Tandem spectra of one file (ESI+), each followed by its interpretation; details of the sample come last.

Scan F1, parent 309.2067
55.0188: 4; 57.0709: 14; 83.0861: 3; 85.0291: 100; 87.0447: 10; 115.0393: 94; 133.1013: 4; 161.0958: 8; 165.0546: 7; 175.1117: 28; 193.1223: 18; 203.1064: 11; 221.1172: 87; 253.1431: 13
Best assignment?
Neutral losses: C4H8 to 253.1431. Ion C18H29O4+, likely [M+H]+ of C18H28O4; structure open. Retention 74.4 min.

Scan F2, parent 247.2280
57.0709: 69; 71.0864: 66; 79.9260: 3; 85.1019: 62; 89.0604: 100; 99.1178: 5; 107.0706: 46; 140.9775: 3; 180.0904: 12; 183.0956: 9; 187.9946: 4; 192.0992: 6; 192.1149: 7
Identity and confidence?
Tentatively 2-(2-decoxyethoxy)ethanol, CCCCCCCCCCOCCOCCO or a related isomer (C14H30O3, [M+H]+). Likely class: Organooxygen compounds. Retention 74.4 min.
Possible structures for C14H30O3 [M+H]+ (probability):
  2-(2-decoxyethoxy)ethanol, CCCCCCCCCCOCCOCCO: 69%
  something else: 31%

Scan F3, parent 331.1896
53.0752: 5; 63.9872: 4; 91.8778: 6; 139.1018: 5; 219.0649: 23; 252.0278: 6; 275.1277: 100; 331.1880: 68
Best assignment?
The ion is C18H28NaO4+. This ion alone may not settle the call. Retention 74.4 min.

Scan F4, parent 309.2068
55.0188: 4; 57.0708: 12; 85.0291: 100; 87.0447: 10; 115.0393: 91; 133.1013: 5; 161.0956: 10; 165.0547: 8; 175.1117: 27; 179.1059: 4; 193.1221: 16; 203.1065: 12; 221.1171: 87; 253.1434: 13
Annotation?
Neutral losses: C4H8 to 253.1434. Ion C18H29O4+, likely [M+H]+ of C18H28O4; structure open. Retention 74.4 min.

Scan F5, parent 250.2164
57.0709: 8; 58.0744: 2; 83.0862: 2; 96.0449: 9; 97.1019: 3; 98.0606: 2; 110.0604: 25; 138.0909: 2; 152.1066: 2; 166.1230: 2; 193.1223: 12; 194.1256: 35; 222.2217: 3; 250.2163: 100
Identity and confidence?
Best ion formula, uncertain: C16H28NO+. This scan alone may not settle the call. Retention 74.4 min.

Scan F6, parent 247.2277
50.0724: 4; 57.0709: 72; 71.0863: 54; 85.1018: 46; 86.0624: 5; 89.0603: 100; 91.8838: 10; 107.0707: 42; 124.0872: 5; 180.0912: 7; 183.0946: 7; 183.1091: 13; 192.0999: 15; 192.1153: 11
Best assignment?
Best ion formula, uncertain: C14H31O3+. This scan alone may not settle the call. Retention 74.4 min.
Possible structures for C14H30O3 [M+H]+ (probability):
  2-(2-decoxyethoxy)ethanol, CCCCCCCCCCOCCOCCO: 22%
  2-[2-(8-methylnonoxy)ethoxy]ethanol, CC(C)CCCCCCCOCCOCCO: 3%
  something else: 75%

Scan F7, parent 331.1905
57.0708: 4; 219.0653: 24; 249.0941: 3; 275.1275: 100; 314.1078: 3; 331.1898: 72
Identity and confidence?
Neutral losses: C4H8 to 275.1275. Ion C20H27O4+, likely [M+H]+ of C20H26O4; structure open. Retention 74.4 min.

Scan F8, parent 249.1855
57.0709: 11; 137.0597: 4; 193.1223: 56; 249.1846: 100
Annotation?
Neutral losses: C4H8 to 193.1223. [M+H]+ of C16H24O2, probably 3',5'-Bis(tert-butyl)-4'-hydroxyacetophenone, CC(=O)c1cc(C(C)(C)C)c(O)c(C(C)(C)C)c1. Retention 74.5 min.
Possible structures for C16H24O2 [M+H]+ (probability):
  3',5'-Bis(tert-butyl)-4'-hydroxyacetophenone, CC(=O)c1cc(C(C)(C)C)c(O)c(C(C)(C)C)c1: 76%
  1-(3,5-ditert-butyl-2-hydroxyphenyl)ethanone, CC(=O)c1cc(C(C)(C)C)cc(C(C)(C)C)c1O: 3%
  7-tert-butyl-2,2,8-trimethyl-3,4-dihydrochromen-6-ol, Cc1c2c(cc(O)c1C(C)(C)C)CCC(C)(C)O2: 3%
  something else: 18%

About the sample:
Organism: Streptomyces coelicolor
Instrument: Diones UltiMate 3000
Preparation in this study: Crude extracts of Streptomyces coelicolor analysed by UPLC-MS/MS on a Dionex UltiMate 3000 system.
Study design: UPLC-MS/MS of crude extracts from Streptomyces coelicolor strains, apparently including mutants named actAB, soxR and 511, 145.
Study: Streptomyces data August 2019
